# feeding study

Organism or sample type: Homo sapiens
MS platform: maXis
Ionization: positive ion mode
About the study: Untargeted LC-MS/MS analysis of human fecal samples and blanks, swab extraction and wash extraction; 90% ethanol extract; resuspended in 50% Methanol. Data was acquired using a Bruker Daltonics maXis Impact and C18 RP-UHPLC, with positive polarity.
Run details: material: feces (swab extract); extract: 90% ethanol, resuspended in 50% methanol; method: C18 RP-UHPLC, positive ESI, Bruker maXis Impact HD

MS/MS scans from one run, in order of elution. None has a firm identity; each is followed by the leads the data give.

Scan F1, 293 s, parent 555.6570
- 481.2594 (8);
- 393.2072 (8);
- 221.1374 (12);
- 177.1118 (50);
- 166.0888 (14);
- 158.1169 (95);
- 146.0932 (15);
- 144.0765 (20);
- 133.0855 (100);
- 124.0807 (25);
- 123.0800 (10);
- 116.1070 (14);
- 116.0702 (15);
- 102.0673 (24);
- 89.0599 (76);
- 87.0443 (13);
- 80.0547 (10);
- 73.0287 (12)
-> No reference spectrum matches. No confident formula. Fragments with one fitting formula: 116.0702 C5H10NO2+, 89.0599 C4H9O2+, 87.0443 C4H7O2+, 73.0287 C3H5O2+.

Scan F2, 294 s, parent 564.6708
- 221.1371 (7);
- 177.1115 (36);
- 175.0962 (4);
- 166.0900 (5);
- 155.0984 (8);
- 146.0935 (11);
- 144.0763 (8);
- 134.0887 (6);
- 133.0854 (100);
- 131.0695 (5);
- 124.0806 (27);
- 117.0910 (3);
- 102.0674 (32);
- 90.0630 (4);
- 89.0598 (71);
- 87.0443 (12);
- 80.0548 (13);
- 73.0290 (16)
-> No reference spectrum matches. No confident formula. Fragments with one fitting formula: 89.0598 C4H9O2+, 87.0443 C4H7O2+, 73.0290 C3H5O2+.

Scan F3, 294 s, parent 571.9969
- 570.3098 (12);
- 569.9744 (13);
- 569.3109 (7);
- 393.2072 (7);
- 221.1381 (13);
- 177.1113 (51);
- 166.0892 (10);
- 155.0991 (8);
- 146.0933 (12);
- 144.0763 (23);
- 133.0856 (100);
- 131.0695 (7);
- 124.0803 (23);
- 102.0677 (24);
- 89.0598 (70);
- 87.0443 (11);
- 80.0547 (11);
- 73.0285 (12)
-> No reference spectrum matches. No confident formula. Fragments with one fitting formula: 89.0598 C4H9O2+, 87.0443 C4H7O2+, 73.0285 C3H5O2+.

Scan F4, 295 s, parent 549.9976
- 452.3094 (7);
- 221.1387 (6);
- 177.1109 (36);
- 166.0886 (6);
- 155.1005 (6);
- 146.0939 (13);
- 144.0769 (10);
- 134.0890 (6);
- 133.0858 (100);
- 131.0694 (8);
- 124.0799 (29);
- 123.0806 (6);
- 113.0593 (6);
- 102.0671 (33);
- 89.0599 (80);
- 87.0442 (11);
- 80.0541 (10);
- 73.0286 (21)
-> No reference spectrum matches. No confident formula. Fragments with one fitting formula: 89.0599 C4H9O2+, 87.0442 C4H7O2+, 73.0286 C3H5O2+.

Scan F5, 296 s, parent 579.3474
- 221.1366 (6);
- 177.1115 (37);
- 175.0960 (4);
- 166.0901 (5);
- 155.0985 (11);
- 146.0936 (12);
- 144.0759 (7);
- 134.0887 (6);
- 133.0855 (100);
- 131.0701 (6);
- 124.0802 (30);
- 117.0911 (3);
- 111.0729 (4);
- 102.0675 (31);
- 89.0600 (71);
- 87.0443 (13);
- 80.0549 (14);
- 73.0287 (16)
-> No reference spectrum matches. No confident formula. Fragments with one fitting formula: 144.0759 C5H10N3O2+, 89.0600 C4H9O2+, 87.0443 C4H7O2+, 73.0287 C3H5O2+.

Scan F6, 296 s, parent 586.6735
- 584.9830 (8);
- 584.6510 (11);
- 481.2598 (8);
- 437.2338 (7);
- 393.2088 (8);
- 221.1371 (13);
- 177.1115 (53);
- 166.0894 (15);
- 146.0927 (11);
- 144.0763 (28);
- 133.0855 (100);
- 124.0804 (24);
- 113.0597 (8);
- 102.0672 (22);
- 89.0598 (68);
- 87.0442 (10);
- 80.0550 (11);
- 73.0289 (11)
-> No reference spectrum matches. No confident formula. Fragments with one fitting formula: 89.0598 C4H9O2+, 87.0442 C4H7O2+, 73.0289 C3H5O2+.

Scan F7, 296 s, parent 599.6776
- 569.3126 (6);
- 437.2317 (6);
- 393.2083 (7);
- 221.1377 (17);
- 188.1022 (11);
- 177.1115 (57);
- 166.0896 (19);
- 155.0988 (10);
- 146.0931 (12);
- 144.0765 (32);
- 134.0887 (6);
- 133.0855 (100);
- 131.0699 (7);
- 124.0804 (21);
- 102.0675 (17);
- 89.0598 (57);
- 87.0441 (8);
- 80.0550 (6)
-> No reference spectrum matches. No confident formula. Fragments with one fitting formula: 89.0598 C4H9O2+, 87.0441 C4H7O2+.

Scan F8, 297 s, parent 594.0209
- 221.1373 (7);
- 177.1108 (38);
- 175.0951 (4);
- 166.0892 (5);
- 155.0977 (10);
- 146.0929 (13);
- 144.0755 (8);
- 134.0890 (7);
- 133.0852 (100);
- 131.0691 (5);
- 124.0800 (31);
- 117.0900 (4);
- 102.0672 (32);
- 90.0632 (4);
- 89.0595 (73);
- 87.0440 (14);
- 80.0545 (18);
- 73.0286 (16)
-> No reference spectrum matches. No confident formula. Fragments with one fitting formula: 89.0595 C4H9O2+, 87.0440 C4H7O2+, 73.0286 C3H5O2+.

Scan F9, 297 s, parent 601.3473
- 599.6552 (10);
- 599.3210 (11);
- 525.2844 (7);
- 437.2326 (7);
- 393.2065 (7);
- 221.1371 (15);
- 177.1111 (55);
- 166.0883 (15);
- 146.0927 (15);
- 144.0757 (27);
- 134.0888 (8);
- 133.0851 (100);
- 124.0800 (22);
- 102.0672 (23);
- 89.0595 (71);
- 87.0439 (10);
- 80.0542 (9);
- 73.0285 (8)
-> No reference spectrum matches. No confident formula. Fragments with one fitting formula: 144.0757 C5H10N3O2+, 89.0595 C4H9O2+, 87.0439 C4H7O2+, 73.0285 C3H5O2+.

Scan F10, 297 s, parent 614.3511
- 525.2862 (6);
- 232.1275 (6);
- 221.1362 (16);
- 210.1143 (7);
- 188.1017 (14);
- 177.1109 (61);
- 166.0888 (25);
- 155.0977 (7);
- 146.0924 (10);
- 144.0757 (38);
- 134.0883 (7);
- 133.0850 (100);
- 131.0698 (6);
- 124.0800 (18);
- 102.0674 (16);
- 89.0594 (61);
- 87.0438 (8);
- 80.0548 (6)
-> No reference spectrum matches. No confident formula. Fragments with one fitting formula: 144.0757 C5H10N3O2+, 89.0594 C4H9O2+, 87.0438 C4H7O2+.

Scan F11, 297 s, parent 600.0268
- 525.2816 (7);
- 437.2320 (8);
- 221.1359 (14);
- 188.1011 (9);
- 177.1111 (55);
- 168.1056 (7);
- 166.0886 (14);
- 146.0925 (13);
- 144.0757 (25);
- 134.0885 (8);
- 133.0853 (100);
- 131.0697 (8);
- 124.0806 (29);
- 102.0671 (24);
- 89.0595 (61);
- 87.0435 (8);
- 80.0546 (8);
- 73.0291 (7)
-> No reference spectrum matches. No confident formula. Fragments with one fitting formula: 144.0757 C5H10N3O2+, 89.0595 C4H9O2+, 87.0435 C4H7O2+, 73.0291 C3H5O2+.

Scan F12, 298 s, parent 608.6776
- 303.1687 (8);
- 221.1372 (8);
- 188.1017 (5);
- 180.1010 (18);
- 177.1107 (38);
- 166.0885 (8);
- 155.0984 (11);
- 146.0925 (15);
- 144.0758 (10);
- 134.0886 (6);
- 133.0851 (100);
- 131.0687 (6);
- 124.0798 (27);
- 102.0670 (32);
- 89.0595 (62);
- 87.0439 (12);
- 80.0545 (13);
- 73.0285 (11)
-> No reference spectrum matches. No confident formula. Fragments with one fitting formula: 144.0758 C5H10N3O2+, 89.0595 C4H9O2+, 87.0439 C4H7O2+, 73.0285 C3H5O2+.

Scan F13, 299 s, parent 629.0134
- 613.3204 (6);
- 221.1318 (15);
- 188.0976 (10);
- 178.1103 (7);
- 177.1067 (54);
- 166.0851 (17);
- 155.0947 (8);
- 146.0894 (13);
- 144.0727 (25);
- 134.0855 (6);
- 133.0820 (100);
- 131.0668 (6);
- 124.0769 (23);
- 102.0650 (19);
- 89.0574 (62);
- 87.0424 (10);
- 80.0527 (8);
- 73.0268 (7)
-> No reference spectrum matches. No confident formula. Fragments with one fitting formula: 124.0769 C7H10NO+, 102.0650 C3H8N3O+.

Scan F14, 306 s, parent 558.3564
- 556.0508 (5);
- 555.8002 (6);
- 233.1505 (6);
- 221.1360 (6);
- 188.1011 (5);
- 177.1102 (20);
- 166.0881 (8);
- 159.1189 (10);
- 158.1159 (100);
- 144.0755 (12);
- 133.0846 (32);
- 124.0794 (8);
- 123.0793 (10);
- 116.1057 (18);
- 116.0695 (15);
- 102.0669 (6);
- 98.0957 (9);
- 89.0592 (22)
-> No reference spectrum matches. No confident formula. Fragments with one fitting formula: 116.0695 C5H10NO2+, 98.0957 C6H12N+, 89.0592 C4H9O2+.

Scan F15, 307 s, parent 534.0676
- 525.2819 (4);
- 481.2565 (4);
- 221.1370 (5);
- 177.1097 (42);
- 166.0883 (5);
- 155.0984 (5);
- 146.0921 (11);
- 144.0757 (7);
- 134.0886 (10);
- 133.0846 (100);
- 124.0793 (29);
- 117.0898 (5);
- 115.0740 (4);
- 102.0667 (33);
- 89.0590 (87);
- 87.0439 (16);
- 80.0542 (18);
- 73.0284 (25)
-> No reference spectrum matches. No confident formula. Fragments with one fitting formula: 144.0757 C5H10N3O2+, 89.0590 C4H9O2+, 87.0439 C4H7O2+, 73.0284 C3H5O2+.

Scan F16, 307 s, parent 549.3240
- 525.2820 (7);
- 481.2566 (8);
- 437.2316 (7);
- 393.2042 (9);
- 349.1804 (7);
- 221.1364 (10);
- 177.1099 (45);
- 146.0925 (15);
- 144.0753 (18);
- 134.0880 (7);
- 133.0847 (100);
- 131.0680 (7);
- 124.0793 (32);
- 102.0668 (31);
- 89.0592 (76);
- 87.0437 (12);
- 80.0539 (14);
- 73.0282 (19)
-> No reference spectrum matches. No confident formula. Fragments with one fitting formula: 89.0592 C4H9O2+, 87.0437 C4H7O2+, 73.0282 C3H5O2+.

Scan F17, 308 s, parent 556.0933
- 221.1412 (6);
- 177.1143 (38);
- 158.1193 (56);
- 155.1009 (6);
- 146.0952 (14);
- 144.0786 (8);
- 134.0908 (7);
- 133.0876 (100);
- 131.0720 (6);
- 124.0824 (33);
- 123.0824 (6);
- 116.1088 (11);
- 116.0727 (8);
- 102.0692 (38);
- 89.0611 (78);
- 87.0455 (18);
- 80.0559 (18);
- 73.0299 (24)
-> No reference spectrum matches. No confident formula. Fragments with one fitting formula: 89.0611 C4H9O2+, 87.0455 C4H7O2+, 73.0299 C3H5O2+.

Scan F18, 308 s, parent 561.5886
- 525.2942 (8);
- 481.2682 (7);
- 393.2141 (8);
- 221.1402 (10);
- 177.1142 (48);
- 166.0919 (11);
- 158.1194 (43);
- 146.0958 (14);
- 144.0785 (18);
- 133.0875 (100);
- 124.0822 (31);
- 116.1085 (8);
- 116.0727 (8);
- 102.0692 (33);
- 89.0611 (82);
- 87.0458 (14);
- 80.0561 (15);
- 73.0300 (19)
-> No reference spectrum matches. No confident formula. Fragments with one fitting formula: 116.1085 C6H14NO+, 89.0611 C4H9O2+.

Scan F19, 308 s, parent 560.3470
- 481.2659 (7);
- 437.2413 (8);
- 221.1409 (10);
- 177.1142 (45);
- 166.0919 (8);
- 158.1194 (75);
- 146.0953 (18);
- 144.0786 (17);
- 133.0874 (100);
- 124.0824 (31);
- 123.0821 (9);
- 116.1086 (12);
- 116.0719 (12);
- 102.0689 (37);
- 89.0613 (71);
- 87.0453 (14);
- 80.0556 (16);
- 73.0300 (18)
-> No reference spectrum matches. No confident formula. Fragments with one fitting formula: 116.0719 C5H10NO2+, 87.0453 C4H7O2+.

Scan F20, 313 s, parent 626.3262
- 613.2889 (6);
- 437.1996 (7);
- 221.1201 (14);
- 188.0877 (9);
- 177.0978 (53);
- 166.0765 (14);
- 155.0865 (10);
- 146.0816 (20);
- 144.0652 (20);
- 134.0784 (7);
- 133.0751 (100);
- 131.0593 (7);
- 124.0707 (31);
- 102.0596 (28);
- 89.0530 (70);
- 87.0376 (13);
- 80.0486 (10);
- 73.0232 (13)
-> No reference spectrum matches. No confident formula. Fragments with one fitting formula: 155.0865 C12H11+, 146.0816 C6H12NO3+.

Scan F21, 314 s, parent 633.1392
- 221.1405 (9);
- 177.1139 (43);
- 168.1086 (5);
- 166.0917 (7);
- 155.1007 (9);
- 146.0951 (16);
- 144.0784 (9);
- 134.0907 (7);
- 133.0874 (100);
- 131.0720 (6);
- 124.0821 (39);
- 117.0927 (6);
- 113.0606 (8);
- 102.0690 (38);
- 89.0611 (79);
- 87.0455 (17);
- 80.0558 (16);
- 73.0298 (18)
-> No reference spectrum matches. No confident formula. Fragments with one fitting formula: 113.0606 C6H9O2+, 89.0611 C4H9O2+, 87.0455 C4H7O2+, 73.0298 C3H5O2+.

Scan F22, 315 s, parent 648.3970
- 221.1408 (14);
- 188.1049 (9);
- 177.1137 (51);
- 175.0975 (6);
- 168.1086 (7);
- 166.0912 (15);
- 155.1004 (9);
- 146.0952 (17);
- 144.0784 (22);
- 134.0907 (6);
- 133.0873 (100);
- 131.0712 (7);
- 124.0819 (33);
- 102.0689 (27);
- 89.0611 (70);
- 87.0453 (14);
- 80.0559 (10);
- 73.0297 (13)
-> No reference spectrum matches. No confident formula. Fragments with one fitting formula: 89.0611 C4H9O2+, 87.0453 C4H7O2+, 73.0297 C3H5O2+.

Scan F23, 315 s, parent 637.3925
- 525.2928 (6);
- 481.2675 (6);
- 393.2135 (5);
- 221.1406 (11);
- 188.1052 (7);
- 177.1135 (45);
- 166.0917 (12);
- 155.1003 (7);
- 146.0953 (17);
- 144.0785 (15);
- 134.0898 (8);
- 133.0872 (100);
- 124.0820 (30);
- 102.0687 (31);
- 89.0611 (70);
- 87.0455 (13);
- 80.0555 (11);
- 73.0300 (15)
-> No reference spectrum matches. No confident formula. Fragments with one fitting formula: 89.0611 C4H9O2+, 87.0455 C4H7O2+.

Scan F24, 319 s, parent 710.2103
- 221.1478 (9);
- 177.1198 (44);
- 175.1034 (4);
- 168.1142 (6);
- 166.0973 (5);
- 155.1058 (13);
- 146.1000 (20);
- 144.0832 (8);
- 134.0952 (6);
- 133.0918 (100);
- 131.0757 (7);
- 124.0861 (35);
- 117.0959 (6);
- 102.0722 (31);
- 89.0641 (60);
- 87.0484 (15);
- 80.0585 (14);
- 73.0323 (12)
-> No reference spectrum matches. No confident formula.

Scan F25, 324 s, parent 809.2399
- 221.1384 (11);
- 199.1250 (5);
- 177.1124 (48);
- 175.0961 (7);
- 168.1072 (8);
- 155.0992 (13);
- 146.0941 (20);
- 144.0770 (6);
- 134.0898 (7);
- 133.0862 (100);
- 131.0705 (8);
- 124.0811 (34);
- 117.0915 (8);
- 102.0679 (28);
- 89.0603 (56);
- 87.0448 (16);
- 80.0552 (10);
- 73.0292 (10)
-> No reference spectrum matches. No confident formula. Fragments with one fitting formula: 89.0603 C4H9O2+, 87.0448 C4H7O2+, 73.0292 C3H5O2+.
